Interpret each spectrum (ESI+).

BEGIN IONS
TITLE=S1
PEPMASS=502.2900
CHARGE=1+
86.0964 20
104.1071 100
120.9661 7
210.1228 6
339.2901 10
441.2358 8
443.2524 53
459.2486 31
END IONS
Likely the lipid LPE 18:1 (C23H46NO7P, [M+Na]+). Elutes at 386 s.
Peaks: 86.0964: C5H12N+; 104.1071: C5H14NO+; 339.2901: C21H39O3+; 443.2524: C21H41NaO6P+ loss of C2H5NO; 459.2486: C21H41NaO7P+ loss of C2H5N

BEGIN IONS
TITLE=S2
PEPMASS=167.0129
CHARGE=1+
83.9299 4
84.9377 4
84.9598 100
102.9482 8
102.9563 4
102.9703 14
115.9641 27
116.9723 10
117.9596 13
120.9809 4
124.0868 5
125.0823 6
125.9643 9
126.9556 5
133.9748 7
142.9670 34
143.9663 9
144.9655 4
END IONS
Reads as inorganic or metal-containing ion. Elutes at 387 s.

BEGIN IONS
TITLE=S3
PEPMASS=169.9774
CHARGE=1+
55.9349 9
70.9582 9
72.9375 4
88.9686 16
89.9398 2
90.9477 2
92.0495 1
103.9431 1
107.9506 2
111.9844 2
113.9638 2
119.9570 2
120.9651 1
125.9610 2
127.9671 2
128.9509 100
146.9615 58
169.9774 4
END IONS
Reads as inorganic or metal-containing ion. Elutes at 389 s.

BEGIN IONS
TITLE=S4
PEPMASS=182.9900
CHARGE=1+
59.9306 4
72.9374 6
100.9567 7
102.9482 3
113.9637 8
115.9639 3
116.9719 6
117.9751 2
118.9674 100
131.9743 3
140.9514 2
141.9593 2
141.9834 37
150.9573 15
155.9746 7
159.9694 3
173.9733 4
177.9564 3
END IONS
Reads as inorganic or metal-containing ion. Elutes at 390 s.

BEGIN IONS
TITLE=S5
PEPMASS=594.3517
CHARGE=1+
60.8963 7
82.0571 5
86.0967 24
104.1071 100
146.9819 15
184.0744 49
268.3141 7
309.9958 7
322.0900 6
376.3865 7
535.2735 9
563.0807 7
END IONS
Likely the lipid LPC 22:4 (C30H54NO7P, [M+Na]+). A better scan would help confirm this. Elutes at 390 s.
Peaks: 86.0967: C5H12N+; 104.1071: C5H14NO+; 146.9819: C2H5NaO4P+

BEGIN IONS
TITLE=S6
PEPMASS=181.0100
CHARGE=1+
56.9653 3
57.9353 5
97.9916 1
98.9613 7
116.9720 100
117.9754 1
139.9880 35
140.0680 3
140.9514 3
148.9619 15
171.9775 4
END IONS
Reads as inorganic or metal-containing ion. Elutes at 392 s.

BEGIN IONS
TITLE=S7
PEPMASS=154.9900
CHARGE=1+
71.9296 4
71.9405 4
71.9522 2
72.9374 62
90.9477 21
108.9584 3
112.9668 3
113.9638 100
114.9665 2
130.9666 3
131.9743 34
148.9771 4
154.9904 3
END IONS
Reads as inorganic or metal-containing ion. Elutes at 393 s.

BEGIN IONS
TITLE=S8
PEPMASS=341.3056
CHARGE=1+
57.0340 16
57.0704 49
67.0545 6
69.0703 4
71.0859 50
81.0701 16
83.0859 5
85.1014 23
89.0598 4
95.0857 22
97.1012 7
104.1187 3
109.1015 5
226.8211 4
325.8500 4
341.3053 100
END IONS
Likely the lipid MG 18:0 (C21H42O4, [M+H-H2O]+). Elutes at 396 s.
Peaks: 57.0340: C3H5O+; 57.0704: C4H9+; 67.0545: C5H7+; 69.0703: C5H9+; 71.0859: C5H11+; 81.0701: C6H9+; 83.0859: C6H11+; 85.1014: C6H13+; 95.0857: C7H11+; 97.1012: C7H13+; 109.1015: C8H13+; 341.3053: C21H41O3+ precursor

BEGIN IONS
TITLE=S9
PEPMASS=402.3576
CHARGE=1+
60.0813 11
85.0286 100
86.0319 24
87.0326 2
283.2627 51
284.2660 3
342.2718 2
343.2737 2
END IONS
Tentative composition C23H48NO4+. Elutes at 396 s.
Peaks: 60.0813: C3H10N+; 85.0286: C4H5O2+; 283.2627: C18H35O2+

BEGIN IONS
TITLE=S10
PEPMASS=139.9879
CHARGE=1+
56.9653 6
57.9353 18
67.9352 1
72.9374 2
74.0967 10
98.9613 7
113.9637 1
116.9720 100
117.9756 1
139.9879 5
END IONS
Reads as inorganic or metal-containing ion. A better scan would help confirm this. Elutes at 397 s.

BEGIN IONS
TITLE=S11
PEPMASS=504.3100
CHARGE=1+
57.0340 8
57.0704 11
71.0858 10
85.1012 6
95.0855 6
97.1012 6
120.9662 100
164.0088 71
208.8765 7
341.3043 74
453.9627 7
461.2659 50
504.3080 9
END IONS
Low-mass fragments fit 97.1012 C7H13+, 95.0855 C7H11+, 85.1012 C6H13+, 71.0858 C5H11+, 57.0704 C4H9+, 57.0340 C3H5O+. No confident formula. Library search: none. Elutes at 400 s.

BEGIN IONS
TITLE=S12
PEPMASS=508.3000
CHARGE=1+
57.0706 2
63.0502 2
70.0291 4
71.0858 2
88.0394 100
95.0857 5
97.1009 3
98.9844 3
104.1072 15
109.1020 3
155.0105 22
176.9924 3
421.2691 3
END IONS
Tentative composition C24H47NO8P+. Elutes at 400 s.
Peaks: 70.0291: C3H4NO+; 88.0394: C3H6NO2+; 95.0857: C7H11+; 104.1072: C5H14NO+; 155.0105: C3H8O5P+

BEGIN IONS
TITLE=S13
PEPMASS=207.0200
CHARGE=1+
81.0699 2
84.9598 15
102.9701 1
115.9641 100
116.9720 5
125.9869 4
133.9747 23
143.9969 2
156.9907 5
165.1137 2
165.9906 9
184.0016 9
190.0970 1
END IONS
Reads as inorganic or metal-containing ion. Elutes at 400 s.

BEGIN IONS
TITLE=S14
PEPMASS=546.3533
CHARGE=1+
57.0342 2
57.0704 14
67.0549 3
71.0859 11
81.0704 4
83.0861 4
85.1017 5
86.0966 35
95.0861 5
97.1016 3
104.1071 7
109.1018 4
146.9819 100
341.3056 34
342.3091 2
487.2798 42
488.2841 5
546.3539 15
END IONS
Ion C26H54NNaO7P+, likely [M+Na]+ of C26H54NO7P; structure open. Elutes at 404 s.
Peaks: 57.0704: C4H9+; 71.0859: C5H11+; 85.1017: C6H13+; 86.0966: C5H12N+; 95.0861: C7H11+; 104.1071: C5H14NO+; 146.9819: C2H5NaO4P+; 341.3056: C21H41O3+; 487.2798: C23H45NaO7P+ loss of C3H9N; 546.3539: C26H54NNaO7P+ precursor

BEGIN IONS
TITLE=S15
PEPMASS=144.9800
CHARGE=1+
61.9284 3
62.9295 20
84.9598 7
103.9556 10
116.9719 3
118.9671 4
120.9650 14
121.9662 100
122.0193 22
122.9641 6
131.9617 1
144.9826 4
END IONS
Reads as inorganic or metal-containing ion. Elutes at 405 s.

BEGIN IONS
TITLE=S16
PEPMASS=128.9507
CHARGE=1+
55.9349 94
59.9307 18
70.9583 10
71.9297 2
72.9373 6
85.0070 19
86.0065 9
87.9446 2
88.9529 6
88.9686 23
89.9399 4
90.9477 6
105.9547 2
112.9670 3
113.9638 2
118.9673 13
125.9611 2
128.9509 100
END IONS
Reads as inorganic or metal-containing ion. Elutes at 405 s.

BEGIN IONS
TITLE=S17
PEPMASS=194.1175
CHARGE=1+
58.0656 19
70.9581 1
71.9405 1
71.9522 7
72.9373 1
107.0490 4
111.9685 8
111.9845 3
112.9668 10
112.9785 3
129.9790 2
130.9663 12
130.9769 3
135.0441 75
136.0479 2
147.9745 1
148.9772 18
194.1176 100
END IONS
Tentatively (4-carboxyphenyl)methyl-trimethylazanium, C[N+](C)(C)Cc1ccc(C(=O)O)cc1 (C11H16NO2, [M]+). Elutes at 406 s.
Peaks: 58.0656: C3H8N+; 107.0490: C7H7O+ loss of C4H9NO; 135.0441: C8H7O2+ loss of C3H9N; 194.1176: C11H16NO2+ precursor
Candidates for C11H16NO2 [M]+, with the chance of each: (4-carboxyphenyl)methyl-trimethylazanium, C[N+](C)(C)Cc1ccc(C(=O)O)cc1 (53%); none of these (47%)

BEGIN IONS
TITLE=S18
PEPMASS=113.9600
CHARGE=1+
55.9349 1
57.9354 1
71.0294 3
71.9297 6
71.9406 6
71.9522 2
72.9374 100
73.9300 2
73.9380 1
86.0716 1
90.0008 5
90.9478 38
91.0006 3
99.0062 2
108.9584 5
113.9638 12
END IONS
Reads as inorganic or metal-containing ion. Elutes at 407 s.

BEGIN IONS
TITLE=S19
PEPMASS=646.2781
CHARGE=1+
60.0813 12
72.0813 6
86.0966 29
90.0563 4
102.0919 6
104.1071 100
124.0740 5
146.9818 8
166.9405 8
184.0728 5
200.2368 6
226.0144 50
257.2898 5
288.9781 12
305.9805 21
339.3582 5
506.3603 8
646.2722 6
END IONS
Low-mass fragments fit 104.1071 C5H14NO+, 102.0919 C5H12NO+, 86.0966 C5H12N+, 72.0813 C4H10N+, 60.0813 C3H10N+. No confident formula. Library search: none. Elutes at 409 s.

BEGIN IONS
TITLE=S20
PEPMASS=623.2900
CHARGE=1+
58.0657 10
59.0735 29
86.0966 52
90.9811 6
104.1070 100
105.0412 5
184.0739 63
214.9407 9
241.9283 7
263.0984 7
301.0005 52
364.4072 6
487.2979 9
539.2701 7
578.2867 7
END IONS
Low-mass fragments fit 104.1070 C5H14NO+, 86.0966 C5H12N+, 58.0657 C3H8N+. No confident formula. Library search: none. Elutes at 409 s.

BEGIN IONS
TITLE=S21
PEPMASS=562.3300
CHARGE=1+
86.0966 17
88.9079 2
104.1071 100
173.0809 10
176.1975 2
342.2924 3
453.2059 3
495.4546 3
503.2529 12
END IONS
A weak lead: LPC 18:0, C26H54NO7P, [M+K]+. Elutes at 410 s.
Peaks: 86.0966: C5H12N+; 104.1071: C5H14NO+; 173.0809: C8H13O4+; 503.2529: C23H45KO7P+ loss of C3H9N

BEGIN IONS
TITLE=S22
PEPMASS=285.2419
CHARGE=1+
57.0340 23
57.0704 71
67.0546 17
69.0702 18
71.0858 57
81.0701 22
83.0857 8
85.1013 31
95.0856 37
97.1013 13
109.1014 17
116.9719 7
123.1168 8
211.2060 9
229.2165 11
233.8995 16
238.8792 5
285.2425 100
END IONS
Ion C17H33O3+, likely [M+H-H2O]+ of C17H34O4; structure open. Elutes at 412 s.
Peaks: 57.0340: C3H5O+; 57.0704: C4H9+; 67.0546: C5H7+; 69.0702: C5H9+; 71.0858: C5H11+; 81.0701: C6H9+; 83.0857: C6H11+; 85.1013: C6H13+; 95.0856: C7H11+; 97.1013: C7H13+; 109.1014: C8H13+; 123.1168: C9H15+; 211.2060: C14H27O+ loss of C3H6O2; 229.2165: C14H29O2+ loss of C3H4O; 285.2425: C17H33O3+ precursor

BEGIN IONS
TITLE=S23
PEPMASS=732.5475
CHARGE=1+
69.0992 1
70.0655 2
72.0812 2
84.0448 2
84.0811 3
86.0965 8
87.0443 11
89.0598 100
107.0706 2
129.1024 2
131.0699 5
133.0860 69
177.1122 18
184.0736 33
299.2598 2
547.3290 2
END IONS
Low-mass fragments fit 133.0860 C6H13O3+, 89.0598 C4H9O2+, 87.0443 C4H7O2+, 86.0965 C5H12N+. No confident formula. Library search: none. Elutes at 412 s.

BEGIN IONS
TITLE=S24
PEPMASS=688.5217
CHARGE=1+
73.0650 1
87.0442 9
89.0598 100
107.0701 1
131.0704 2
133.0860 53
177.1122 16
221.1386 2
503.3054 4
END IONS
Ion C34H74NO12+, likely [M+NH4]+ of C34H70O12; structure open. Elutes at 413 s.
Peaks: 87.0442: C4H7O2+; 89.0598: C4H9O2+; 133.0860: C6H13O3+; 177.1122: C8H17O4+; 503.3054: C22H47O12+
Candidates for C34H70O12 [M+NH4]+, with the chance of each: CCCCCCCCCCCCOCCOCCOCCOCCOCCOCCOCCOCCOCCOCCOCCO (36%); CCCCCCCCCCC(C)OCCOCCOCCOCCOCCOCCOCCOCCOCCOCCOCCO (in silico) (4%); none of these (60%)

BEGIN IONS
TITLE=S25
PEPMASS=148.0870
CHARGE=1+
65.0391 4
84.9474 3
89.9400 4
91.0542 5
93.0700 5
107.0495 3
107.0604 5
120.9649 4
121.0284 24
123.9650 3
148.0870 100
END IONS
Ion C8H10N3+, likely [M+H]+ of C8H9N3; structure open. Elutes at 413 s.

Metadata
Organism: Mus musculus
Instrument: Q Exactive
Preparation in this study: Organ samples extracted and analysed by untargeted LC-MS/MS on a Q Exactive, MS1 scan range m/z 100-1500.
This injection: sex: female; material: trachea
Data set: ABX 3D Mouse Plates 22-28
Accession: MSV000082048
